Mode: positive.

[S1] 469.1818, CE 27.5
53.0395 ... 5 C4H5+
69.0343 ... 10 C4H5O+
71.0500 ... 5 C4H7O+
81.0342 ... 24 C5H5O+
83.0498 ... 4 C5H7O+
99.0446 ... 11 C5H7O2+
109.0289 ... 10 C6H5O2+
145.0758 ... 5 C9H9N2+
147.0918 ... 8 C9H11N2+
173.0711 ... 10 C10H9N2O+
175.0868 ... 11 C10H11N2O+
191.0817 ... 100 C10H11N2O2+
289.1181 ... 9 C15H17N2O4+
307.1290 ... 39 C15H19N2O5+
325.1396 ... 33 C15H21N2O6+
331.1290 ... 8 C17H19N2O5+
349.1398 ... 8 C17H21N2O6+
397.1395 ... 7 C21H21N2O6+ loss of H8O4
415.1506 ... 13 C21H23N2O7+ loss of 3 H2O
433.1611 ... 11 C21H25N2O8+ loss of 2 H2O
451.1714 ... 10 C21H27N2O9+ loss of H2O
ID: Tentative composition C21H29N2O10+. Estimated probability 0.85.

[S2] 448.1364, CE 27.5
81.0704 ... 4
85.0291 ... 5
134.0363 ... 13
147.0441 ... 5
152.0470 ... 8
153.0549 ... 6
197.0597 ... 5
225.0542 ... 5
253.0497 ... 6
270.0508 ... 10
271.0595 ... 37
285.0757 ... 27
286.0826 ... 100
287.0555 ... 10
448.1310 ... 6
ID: Small ions: 153.0549 C8H9O3+. No formula scored well. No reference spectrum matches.

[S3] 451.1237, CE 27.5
61.0293 ... 46 C2H5O2+
69.0343 ... 15 C4H5O+
73.0292 ... 17 C3H5O2+
85.0291 ... 53 C4H5O2+
91.0396 ... 27 C3H7O3+
97.0290 ... 28 C5H5O2+
111.0444 ... 30 C6H7O2+
123.0443 ... 57 C7H7O2+
127.0391 ... 21 C6H7O3+
135.0443 ... 51 C8H7O2+
137.0236 ... 14 C7H5O3+
139.0390 ... 100 C7H7O3+
147.0441 ... 21 C9H7O2+
149.0596 ... 10 C9H9O2+
151.0390 ... 35 C8H7O3+
163.0391 ... 40 C9H7O3+
170.0574 ... 26 C8H10O4+•
175.0391 ... 18 C10H7O3+
177.0546 ... 18 C10H9O3+
181.0497 ... 10 C9H9O4+
205.0497 ... 35 C11H9O4+
217.0494 ... 11 C12H9O4+
271.0597 ... 11 C15H11O5+
273.0757 ... 10 C15H13O5+
283.0829 ... 18
289.0707 ... 79 C15H13O6+
313.0703 ... 16 C17H13O6+
355.0810 ... 12 C19H15O7+ loss of C2H8O4
ID: Likely formula C21H22O11 ([M+H]+, ion C21H23O11+). Estimated probability 0.74.

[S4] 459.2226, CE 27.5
55.0551 ... 7 C4H7+
67.0551 ... 19 C5H7+
69.0342 ... 14 C4H5O+
69.0707 ... 10 C5H9+
81.0705 ... 19 C6H9+
83.0498 ... 12 C5H7O+
83.0863 ... 6 C6H11+
85.0290 ... 16 C4H5O2+
93.0703 ... 7 C7H9+
95.0860 ... 33 C7H11+
107.0859 ... 20 C8H11+
109.0651 ... 11 C7H9O+
109.1016 ... 100 C8H13+
119.0859 ... 32 C9H11+
121.1015 ... 13 C9H13+
123.0807 ... 12 C8H11O+
123.1170 ... 7 C9H15+
127.0392 ... 7 C6H7O3+
133.1014 ... 19 C10H13+
135.1170 ... 94 C10H15+
137.0964 ... 22 C9H13O+
143.0570 ... 8
151.1117 ... 9 C10H15O+
151.1483 ... 11 C11H19+
167.0707 ... 9 C9H11O3+
175.1483 ... 41 C13H19+
193.1589 ... 57 C13H21O+
211.1692 ... 97 C13H23O2+
ID: [M+H]+ of C22H34O10; a weak lead is CC1=CC(=O)CC(C)(C)C1CCC(C)OC1OC(COC(=O)CC(=O)O)C(O)C(O)C1O or something close to it. Class: Fatty Acyls. Estimated probability 0.68.
Structure candidates for C22H34O10 [M+H]+, most likely first: CC1=CC(=O)CC(C)(C)C1CCC(C)OC1OC(COC(=O)CC(=O)O)C(O)C(O)C1O, p=0.68 | none of these, p=0.32

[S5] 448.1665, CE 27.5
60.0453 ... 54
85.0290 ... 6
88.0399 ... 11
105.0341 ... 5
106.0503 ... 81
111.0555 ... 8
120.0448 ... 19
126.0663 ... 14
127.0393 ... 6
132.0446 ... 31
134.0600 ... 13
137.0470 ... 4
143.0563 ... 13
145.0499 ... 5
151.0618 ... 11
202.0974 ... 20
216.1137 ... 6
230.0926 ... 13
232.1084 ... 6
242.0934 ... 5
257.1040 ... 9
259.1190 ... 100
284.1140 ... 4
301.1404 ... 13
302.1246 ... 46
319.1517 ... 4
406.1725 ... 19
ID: Small ions: 151.0618 C6H7N4O+, 127.0393 C6H7O3+, 126.0663 C5H8N3O+, 111.0555 C5H7N2O+, 106.0503 C3H8NO3+, 88.0399 C3H6NO2+, 85.0290 C4H5O2+. No formula scored well. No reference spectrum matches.

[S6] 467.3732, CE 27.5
55.0551 ... 13 C4H7+
57.0708 ... 35 C4H9+
59.0501 ... 4 C3H7O+
67.0551 ... 100 C5H7+
69.0707 ... 10 C5H9+
71.0863 ... 25 C5H11+
81.0706 ... 28 C6H9+
83.0862 ... 14 C6H11+
85.1019 ... 13 C6H13+
91.0547 ... 6 C7H7+
95.0861 ... 26 C7H11+
97.1018 ... 6 C7H13+
109.1016 ... 81 C8H13+
119.0860 ... 6 C9H11+
123.1170 ... 4 C9H15+
173.1174 ... 30 C9H17O3+
239.2368 ... 10 C16H31O+
467.3735 ... 100 precursor
ID: Tentative composition C28H51O5+. Estimated probability 0.81.

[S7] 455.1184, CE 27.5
61.0293 ... 4 C2H5O2+
68.9979 ... 5 C3HO2+
91.0548 ... 22 C7H7+
119.0495 ... 33 C8H7O+
129.0185 ... 5 C5H5O4+
147.0441 ... 28 C9H7O2+
175.0391 ... 50 C10H7O3+
207.0653 ... 100 C11H11O4+
455.1179 ... 6 precursor
ID: Tentative composition C20H23O12+. Estimated probability 0.81.

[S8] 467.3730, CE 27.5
55.0551 ... 15 C4H7+
57.0708 ... 33 C4H9+
67.0551 ... 100 C5H7+
69.0708 ... 8 C5H9+
71.0863 ... 22 C5H11+
79.0548 ... 4 C6H7+
81.0706 ... 23 C6H9+
83.0863 ... 12 C6H11+
85.1017 ... 12 C6H13+
91.0547 ... 5 C7H7+
95.0861 ... 24 C7H11+
97.1017 ... 4 C7H13+
109.1016 ... 77 C8H13+
119.0859 ... 6 C9H11+
123.1172 ... 6 C9H15+
137.0959 ... 5 C9H13O+
173.1175 ... 23 C9H17O3+
239.2375 ... 7 C16H31O+
467.3733 ... 80 precursor
ID: Tentative composition C28H51O5+. Estimated probability 0.81.

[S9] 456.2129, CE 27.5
255.1131 ... 14 C15H15N2O2+
297.1232 ... 5 C17H17N2O3+
315.1339 ... 100 C17H19N2O4+
ID: Tentative composition C24H30N3O6+. Estimated probability 0.58.

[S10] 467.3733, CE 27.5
55.0551 ... 11 C4H7+
57.0708 ... 34 C4H9+
59.0499 ... 4 C3H7O+
67.0551 ... 92 C5H7+
69.0708 ... 9 C5H9+
71.0863 ... 27 C5H11+
81.0706 ... 25 C6H9+
83.0862 ... 14 C6H11+
85.1018 ... 13 C6H13+
91.0547 ... 8 C7H7+
95.0861 ... 27 C7H11+
97.1018 ... 6 C7H13+
109.1016 ... 84 C8H13+
111.0809 ... 4 C7H11O+
119.0860 ... 5 C9H11+
123.1169 ... 5 C9H15+
155.1069 ... 5 C9H15O2+
173.1174 ... 25 C9H17O3+
239.2372 ... 7 C16H31O+
467.3734 ... 100 precursor
ID: Tentative composition C28H51O5+. Estimated probability 0.81.

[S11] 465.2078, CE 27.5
55.0183 ... 4 C3H3O+
69.0343 ... 10 C4H5O+
71.0499 ... 28 C4H7O+
85.0291 ... 11 C4H5O2+
97.0289 ... 6 C5H5O2+
98.0606 ... 55 C5H8NO+
99.0446 ... 26 C5H7O2+
116.0709 ... 23 C5H10NO2+
138.0551 ... 6 C7H8NO2+
140.0708 ... 5 C7H10NO2+
152.0704 ... 4 C8H10NO2+
163.0391 ... 5 C9H7O3+
176.0707 ... 14 C10H10NO2+
188.0914 ... 9 C8H14NO4+
190.0860 ... 5 C11H12NO2+
218.0811 ... 9 C12H12NO3+
235.1073 ... 22 C12H15N2O3+
238.1071 ... 5 C12H16NO4+
250.1073 ... 12 C13H16NO4+
285.1443 ... 7 C13H21N2O5+
303.1552 ... 100 C13H23N2O6+
465.2088 ... 76 precursor
ID: [M+H]+ of C19H32N2O11; a weak lead is COC1=C(NC(CCC(N)=O)COC2OC(CO)C(O)C(O)C2O)CC(O)(CO)CC1=O or something close to it. Estimated probability 0.51.
Structure candidates for C19H32N2O11 [M+H]+, most likely first: COC1=C(NC(CCC(N)=O)COC2OC(CO)C(O)C(O)C2O)CC(O)(CO)CC1=O, p=0.26 | COC1=C(NC(CCC(N)=O)COC2C(CO)OC(O)C(O)C2O)CC(O)(CO)CC1=O, p=0.13 | none of these, p=0.61

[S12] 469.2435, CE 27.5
55.0551 ... 33 C4H7+
67.0551 ... 47 C5H7+
69.0343 ... 68 C4H5O+
71.0499 ... 39 C4H7O+
79.0550 ... 39 C6H7+
81.0342 ... 55 C5H5O+
81.0706 ... 100 C6H9+
85.0291 ... 71 C4H5O2+
91.0548 ... 45 C7H7+
93.0704 ... 77 C7H9+
95.0860 ... 87 C7H11+
97.0289 ... 34 C5H5O2+
105.0703 ... 86 C8H9+
107.0859 ... 70 C8H11+
109.1015 ... 73 C8H13+
119.0858 ... 85 C9H11+
121.1014 ... 67 C9H13+
123.1171 ... 45 C9H15+
127.0392 ... 35 C6H7O3+
127.1118 ... 35 C8H15O+
131.0857 ... 41 C10H11+
133.1013 ... 57 C10H13+
135.1167 ... 40 C10H15+
143.0565 ... 42
145.1013 ... 54 C11H13+
147.1169 ... 50 C11H15+
157.1014 ... 37 C12H13+
159.1169 ... 66 C12H15+
ID: Likely formula C24H36O9 ([M+H]+, ion C24H37O9+). Estimated probability 0.81.

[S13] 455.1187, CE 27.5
68.9979 ... 5 C3HO2+
91.0549 ... 29 C7H7+
119.0495 ... 37 C8H7O+
129.0186 ... 5 C5H5O4+
147.0442 ... 33 C9H7O2+
175.0392 ... 55 C10H7O3+
207.0654 ... 100 C11H11O4+
291.0865 ... 5 C15H15O6+
455.1184 ... 4 precursor
ID: Tentative composition C20H23O12+. Estimated probability 0.81.

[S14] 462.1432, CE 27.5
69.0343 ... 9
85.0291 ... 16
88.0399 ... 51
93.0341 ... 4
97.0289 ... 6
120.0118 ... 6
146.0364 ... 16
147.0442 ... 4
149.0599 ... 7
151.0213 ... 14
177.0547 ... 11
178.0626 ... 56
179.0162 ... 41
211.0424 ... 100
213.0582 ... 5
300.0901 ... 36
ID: Losses from the precursor: C6H10O5 to 300.0901. Small ions: 97.0289 C5H5O2+. No formula scored well. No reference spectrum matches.

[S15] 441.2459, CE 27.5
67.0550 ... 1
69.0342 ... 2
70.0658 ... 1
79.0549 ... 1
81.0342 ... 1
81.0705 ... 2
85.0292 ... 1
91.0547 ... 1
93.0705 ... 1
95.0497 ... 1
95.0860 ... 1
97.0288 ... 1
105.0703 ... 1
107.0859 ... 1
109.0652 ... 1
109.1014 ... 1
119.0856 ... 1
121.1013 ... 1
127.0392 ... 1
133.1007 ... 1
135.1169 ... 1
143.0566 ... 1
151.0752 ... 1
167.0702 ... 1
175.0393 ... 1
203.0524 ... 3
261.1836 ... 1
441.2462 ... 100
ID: Losses from the precursor: C6H12O6 to 261.1836. Small ions: 135.1169 C10H15+, 127.0392 C6H7O3+, 121.1013 C9H13+, 119.0856 C9H11+, 109.1014 C8H13+, 109.0652 C7H9O+, 107.0859 C8H11+, 105.0703 C8H9+, 97.0288 C5H5O2+, 95.0860 C7H11+, 95.0497 C6H7O+, 93.0705 C7H9+, 91.0547 C7H7+, 81.0705 C6H9+. No formula scored well. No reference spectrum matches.

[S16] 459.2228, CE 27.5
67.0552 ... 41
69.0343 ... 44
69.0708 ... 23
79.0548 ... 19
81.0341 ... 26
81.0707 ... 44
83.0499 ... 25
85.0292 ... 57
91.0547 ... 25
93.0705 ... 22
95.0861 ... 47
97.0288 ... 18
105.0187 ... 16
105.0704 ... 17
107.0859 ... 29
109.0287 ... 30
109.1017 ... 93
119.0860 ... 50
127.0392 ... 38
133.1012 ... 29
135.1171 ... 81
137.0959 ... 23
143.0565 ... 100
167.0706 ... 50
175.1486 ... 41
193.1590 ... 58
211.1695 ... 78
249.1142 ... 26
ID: Losses from the precursor: C12H20O10 to 135.1171. Small ions: 167.0706 C9H11O3+, 137.0959 C9H13O+, 135.1171 C10H15+, 133.1012 C10H13+, 127.0392 C6H7O3+, 119.0860 C9H11+, 109.1017 C8H13+, 109.0287 C6H5O2+, 107.0859 C8H11+, 105.0704 C8H9+, 105.0187 C3H5O4+, 97.0288 C5H5O2+, 95.0861 C7H11+, 93.0705 C7H9+, 91.0547 C7H7+, 79.0548 C6H7+. No formula scored well. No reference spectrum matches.

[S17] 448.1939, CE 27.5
111.0556 ... 6 C5H7N2O+
120.0446 ... 14 C7H6NO+
126.0663 ... 9 C5H8N3O+
132.0445 ... 20 C8H6NO+
134.0601 ... 9 C8H8NO+
151.0614 ... 8 C6H7N4O+
202.0974 ... 15 C11H12N3O+
216.1130 ... 4 C12H14N3O+
230.0922 ... 12 C12H12N3O2+
232.1079 ... 4 C12H14N3O2+
242.0920 ... 4 C13H12N3O2+
257.1031 ... 6
259.1189 ... 94 C13H15N4O2+
284.1136 ... 5
301.1403 ... 10
302.1244 ... 41 C14H16N5O3+
406.1719 ... 17 C18H24N5O6+ loss of CH2N2
448.1937 ... 100 precursor
ID: Tentatively NC1=NC2NCC(CNc3ccc(C(=O)NC(CCC(=O)O)C(=O)O)cc3)NC2C(=O)N1 (C19H25N7O6, [M+H]+). Class: Carboxylic acids and derivatives. Estimated probability 0.58.
Structure candidates for C19H25N7O6 [M+H]+, most likely first: NC1=NC2NCC(CNc3ccc(C(=O)NC(CCC(=O)O)C(=O)O)cc3)NC2C(=O)N1, p=0.58 | none of these, p=0.42

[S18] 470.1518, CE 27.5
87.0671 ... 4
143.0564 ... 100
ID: No formula scored well. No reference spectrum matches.

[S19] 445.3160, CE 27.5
55.0551 ... 53 C4H7+
57.0344 ... 30 C3H5O+
57.0708 ... 33 C4H9+
67.0551 ... 71 C5H7+
69.0707 ... 71 C5H9+
71.0864 ... 21 C5H11+
79.0550 ... 38 C6H7+
81.0706 ... 95 C6H9+
83.0862 ... 56 C6H11+
91.0547 ... 21 C7H7+
93.0704 ... 49 C7H9+
95.0861 ... 96 C7H11+
97.0654 ... 22 C6H9O+
97.1018 ... 36 C7H13+
105.0704 ... 17 C8H9+
107.0859 ... 33 C8H11+
109.1016 ... 43 C8H13+
121.1014 ... 39 C9H13+
123.1169 ... 17 C9H15+
135.1170 ... 31 C10H15+
149.1326 ... 18 C11H17+
233.2265 ... 19 C17H29+
251.2374 ... 23 C17H31O+
279.2318 ... 18 C18H31O2+
315.2531 ... 100 C18H35O4+
353.2711 ... 44
371.2798 ... 49 C21H39O5+ loss of C3H6O2
445.3140 ... 58 precursor
ID: Tentative composition C24H45O7+. Estimated probability 0.61.

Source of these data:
Study organism: Wisteria sinensis
Acquired on: Q Exactive
Title: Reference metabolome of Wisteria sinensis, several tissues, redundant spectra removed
